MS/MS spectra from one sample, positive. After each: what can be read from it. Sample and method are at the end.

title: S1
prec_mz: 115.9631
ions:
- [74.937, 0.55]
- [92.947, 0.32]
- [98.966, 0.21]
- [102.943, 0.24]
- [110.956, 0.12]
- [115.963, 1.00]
Likely inorganic or metal-containing ion. This scan alone may not settle the call. Estimated probability 0.75. It comes off at 767 s.

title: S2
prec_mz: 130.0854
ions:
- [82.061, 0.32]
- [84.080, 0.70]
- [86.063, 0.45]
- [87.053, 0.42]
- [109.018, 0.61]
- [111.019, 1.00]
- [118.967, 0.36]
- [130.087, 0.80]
Likely formula C6H11NO2 ([M+H]+, ion C6H12NO2+). It comes off at 706 s.

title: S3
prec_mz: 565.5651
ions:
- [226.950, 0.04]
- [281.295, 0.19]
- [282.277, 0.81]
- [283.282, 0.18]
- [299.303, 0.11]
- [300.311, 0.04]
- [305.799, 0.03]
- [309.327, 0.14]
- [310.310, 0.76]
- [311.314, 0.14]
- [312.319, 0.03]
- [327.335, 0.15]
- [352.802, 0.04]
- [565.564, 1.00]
Likely N-[2-(hexadecanoylamino)ethyl]octadecanamide, CCCCCCCCCCCCCCCCCC(=O)NCCNC(=O)CCCCCCCCCCCCCCC or a close isomer (C36H72N2O2, [M+H]+). Estimated probability 0.72. It comes off at 780 s.
Peaks:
- 565.564: precursor
- 327.335: C20H43N2O+
- 310.310: C20H40NO+
- 309.327: C20H41N2+
- 282.277: C18H36NO+
- 281.295: C18H37N2+
Structure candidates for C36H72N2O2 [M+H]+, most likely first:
- N-[2-(hexadecanoylamino)ethyl]octadecanamide, CCCCCCCCCCCCCCCCCC(=O)NCCNC(=O)CCCCCCCCCCCCCCC (72%)
- something else (28%)

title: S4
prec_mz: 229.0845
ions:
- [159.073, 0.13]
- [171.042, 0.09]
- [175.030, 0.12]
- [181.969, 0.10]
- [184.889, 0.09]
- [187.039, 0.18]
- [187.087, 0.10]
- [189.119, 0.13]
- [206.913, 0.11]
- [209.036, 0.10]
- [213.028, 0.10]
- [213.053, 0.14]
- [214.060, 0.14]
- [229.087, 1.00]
Composition C14H13O3+; not identified further. This scan alone may not settle the call. It comes off at 735 s.

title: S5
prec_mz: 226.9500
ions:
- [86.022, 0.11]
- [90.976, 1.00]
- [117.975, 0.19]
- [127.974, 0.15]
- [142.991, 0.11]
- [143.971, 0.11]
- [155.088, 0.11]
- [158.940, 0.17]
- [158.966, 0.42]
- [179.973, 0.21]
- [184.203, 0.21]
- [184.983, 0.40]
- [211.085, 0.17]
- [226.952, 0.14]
Likely inorganic or metal-containing ion. This scan alone may not settle the call. Estimated probability 0.77. It comes off at 821 s.

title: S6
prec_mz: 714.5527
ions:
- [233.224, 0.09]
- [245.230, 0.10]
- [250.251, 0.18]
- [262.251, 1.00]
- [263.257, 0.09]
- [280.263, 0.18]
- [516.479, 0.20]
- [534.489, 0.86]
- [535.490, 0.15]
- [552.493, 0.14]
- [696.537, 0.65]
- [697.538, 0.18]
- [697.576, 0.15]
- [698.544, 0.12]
Tentatively the lipid HexCer 34:2;O3 (C40H75NO9, [M+H]+). Estimated probability 0.58. It comes off at 699 s.
Peaks:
- 696.537: C40H74NO8+ (loss of H2O)
- 552.493: C34H66NO4+ (loss of C6H10O5)
- 534.489: C34H64NO3+ (loss of C6H12O6)
- 516.479: C34H62NO2+ (loss of C6H14O7)
- 280.263: C18H34NO+
- 262.251: C18H32N+
- 250.251: C17H32N+

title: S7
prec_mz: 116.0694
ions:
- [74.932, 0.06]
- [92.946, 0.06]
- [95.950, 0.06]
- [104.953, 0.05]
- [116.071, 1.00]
Tentative composition C5H10NO2+. This scan alone may not settle the call. It comes off at 790 s.

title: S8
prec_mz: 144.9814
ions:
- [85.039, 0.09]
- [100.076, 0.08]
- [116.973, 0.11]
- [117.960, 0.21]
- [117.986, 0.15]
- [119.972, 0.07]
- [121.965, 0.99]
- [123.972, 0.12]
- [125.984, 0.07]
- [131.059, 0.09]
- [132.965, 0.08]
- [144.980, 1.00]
Tentative composition C2H7ClO3P+. This scan alone may not settle the call. Some main peaks are unassigned, so the spectrum may be mixed. It comes off at 737 s.

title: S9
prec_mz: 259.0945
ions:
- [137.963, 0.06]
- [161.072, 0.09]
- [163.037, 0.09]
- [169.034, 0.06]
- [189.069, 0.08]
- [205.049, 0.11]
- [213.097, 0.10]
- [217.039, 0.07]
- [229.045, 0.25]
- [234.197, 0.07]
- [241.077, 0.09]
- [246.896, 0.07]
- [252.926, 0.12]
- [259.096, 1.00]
Composition C15H15O4+; not identified further. This scan alone may not settle the call. It comes off at 683 s.

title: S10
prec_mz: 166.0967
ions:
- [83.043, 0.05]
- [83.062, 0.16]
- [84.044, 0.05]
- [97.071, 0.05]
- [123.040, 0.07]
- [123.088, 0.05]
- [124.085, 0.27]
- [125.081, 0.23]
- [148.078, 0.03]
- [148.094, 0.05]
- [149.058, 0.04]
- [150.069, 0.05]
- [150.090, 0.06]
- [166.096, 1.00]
Composition C8H12N3O+; not identified further. This scan alone may not settle the call. It comes off at 790 s.

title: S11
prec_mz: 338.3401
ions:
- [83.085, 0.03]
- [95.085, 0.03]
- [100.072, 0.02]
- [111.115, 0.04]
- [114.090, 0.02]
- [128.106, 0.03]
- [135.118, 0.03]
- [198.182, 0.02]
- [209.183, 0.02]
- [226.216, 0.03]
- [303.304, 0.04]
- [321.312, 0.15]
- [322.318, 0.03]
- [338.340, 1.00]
Likely the lipid FA 22:1 amide (C22H43NO, [M+H]+). Estimated probability 0.75. It comes off at 682 s.
Peaks:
- 338.340: precursor
- 321.312: C22H41O+ (loss of NH3)
- 303.304: C22H39+ (loss of H2O + NH3)
- 226.216: C14H28NO+ (loss of C8H16)
- 135.118: C10H15+
- 128.106: C7H14NO+
- 114.090: C6H12NO+
- 95.085: C7H11+
- 83.085: C6H11+

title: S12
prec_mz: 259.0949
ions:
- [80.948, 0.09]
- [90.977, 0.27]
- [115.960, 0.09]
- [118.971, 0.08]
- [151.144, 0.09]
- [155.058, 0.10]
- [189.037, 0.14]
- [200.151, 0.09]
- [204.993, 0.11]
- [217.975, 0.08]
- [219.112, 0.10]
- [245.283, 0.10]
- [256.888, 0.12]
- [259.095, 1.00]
Composition C15H15O4+; not identified further. This scan alone may not settle the call. It comes off at 793 s.

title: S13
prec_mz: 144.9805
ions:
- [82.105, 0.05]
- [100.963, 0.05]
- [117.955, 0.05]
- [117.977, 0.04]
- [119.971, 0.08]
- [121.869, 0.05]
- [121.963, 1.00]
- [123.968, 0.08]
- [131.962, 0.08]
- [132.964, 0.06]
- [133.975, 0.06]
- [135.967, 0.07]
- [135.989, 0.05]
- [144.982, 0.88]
Likely inorganic or metal-containing ion. Estimated probability 0.80. It comes off at 768 s.

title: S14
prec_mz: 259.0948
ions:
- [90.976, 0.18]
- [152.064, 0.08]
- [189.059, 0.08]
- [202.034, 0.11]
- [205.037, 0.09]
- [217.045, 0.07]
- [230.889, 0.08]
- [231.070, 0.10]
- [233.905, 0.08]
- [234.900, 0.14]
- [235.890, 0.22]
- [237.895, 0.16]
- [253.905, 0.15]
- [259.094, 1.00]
Tentative composition C15H15O4+. This scan alone may not settle the call. It comes off at 751 s.

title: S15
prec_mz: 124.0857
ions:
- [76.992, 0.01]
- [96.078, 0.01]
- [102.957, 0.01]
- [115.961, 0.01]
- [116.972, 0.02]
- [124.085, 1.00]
Composition C6H10N3+; not identified further. This scan alone may not settle the call. It comes off at 728 s.

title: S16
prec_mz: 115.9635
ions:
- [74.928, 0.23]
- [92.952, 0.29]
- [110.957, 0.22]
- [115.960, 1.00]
Likely inorganic or metal-containing ion. This scan alone may not settle the call. Estimated probability 0.77. It comes off at 813 s.

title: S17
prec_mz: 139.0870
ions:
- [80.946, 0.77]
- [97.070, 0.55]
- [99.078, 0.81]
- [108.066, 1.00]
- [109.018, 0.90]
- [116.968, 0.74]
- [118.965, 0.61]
Tentative composition C7H11N2O+. This scan alone may not settle the call. It comes off at 778 s.

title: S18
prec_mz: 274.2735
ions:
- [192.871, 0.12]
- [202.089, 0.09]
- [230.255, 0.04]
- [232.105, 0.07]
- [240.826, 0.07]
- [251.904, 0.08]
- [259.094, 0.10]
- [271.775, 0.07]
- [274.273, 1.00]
Tentative composition C16H36NO2+. It comes off at 747 s.

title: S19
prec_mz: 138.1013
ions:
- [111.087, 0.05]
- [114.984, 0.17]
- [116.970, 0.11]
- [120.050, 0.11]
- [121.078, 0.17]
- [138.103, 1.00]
Tentative composition C7H12N3+. This scan alone may not settle the call. It comes off at 804 s.

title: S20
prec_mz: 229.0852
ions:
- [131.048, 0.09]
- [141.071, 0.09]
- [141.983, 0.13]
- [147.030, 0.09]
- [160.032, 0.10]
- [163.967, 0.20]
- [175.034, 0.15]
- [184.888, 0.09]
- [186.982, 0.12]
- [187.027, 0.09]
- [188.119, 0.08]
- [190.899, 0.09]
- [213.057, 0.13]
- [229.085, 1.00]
Composition C14H13O3+; not identified further. This scan alone may not settle the call. It comes off at 760 s.

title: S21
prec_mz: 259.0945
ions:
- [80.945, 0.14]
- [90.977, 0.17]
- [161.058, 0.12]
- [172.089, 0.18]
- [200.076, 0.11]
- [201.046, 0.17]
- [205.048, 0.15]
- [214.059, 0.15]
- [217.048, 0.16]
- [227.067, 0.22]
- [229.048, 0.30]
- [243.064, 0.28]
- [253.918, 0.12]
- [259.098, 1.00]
Composition C15H15O4+; not identified further. This scan alone may not settle the call. It comes off at 728 s.

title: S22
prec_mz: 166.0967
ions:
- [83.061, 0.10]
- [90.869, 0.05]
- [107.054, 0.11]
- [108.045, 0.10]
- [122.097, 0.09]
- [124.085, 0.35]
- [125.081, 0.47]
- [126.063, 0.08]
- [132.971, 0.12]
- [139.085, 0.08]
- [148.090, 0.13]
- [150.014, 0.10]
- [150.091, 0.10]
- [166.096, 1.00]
Tentative composition C8H12N3O+. This scan alone may not settle the call. It comes off at 811 s.

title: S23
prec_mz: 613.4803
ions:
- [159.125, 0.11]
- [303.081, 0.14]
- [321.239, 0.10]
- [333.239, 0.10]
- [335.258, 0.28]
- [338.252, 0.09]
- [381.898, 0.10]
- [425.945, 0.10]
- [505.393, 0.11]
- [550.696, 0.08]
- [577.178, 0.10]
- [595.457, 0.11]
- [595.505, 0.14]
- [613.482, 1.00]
Tentative composition C39H65O5+. It comes off at 724 s.

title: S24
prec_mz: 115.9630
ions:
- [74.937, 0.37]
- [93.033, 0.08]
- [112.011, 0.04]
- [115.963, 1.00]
Likely inorganic or metal-containing ion. This scan alone may not settle the call. Estimated probability 0.77. It comes off at 735 s.

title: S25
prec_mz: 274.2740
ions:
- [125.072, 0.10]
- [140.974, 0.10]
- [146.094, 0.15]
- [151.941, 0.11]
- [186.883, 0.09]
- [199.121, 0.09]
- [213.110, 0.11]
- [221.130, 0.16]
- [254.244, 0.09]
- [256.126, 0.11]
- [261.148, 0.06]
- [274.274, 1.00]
Tentative composition C16H36NO2+. It comes off at 779 s.

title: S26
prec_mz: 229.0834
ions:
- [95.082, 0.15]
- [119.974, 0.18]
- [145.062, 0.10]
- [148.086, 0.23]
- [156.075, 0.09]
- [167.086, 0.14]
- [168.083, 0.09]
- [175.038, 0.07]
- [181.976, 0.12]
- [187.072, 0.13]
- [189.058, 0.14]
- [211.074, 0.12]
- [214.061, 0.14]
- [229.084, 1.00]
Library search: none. Formula: undetermined. Mass differences fit H2O to 211.074, C2H2O to 187.072. It comes off at 694 s.

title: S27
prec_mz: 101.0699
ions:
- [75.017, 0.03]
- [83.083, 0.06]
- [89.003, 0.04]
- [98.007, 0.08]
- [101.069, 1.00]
Tentative composition C4H9N2O+. This scan alone may not settle the call. It comes off at 739 s.

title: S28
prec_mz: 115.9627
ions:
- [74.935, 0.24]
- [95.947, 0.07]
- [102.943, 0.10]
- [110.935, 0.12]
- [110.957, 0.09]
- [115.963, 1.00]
Likely inorganic or metal-containing ion. This scan alone may not settle the call. Estimated probability 0.57. It comes off at 702 s.

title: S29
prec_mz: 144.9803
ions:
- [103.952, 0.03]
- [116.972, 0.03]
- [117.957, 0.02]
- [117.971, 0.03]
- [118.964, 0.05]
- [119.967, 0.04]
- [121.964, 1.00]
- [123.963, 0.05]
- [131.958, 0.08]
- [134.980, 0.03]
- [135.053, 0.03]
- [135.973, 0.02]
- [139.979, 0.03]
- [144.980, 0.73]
Likely inorganic or metal-containing ion. Estimated probability 0.80. It comes off at 803 s.

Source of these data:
Organism or sample type: Citrus sinensis
MS platform: maXis 4G
Preparation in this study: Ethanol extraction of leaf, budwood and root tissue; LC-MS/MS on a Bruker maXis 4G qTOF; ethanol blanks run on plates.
Genotype: rootstock Cleopatra Mandarin
Disease rating: 3
Extract: ethanol
Strain: Temple scion
Material: Budwood
Setting: orchard grove
Study: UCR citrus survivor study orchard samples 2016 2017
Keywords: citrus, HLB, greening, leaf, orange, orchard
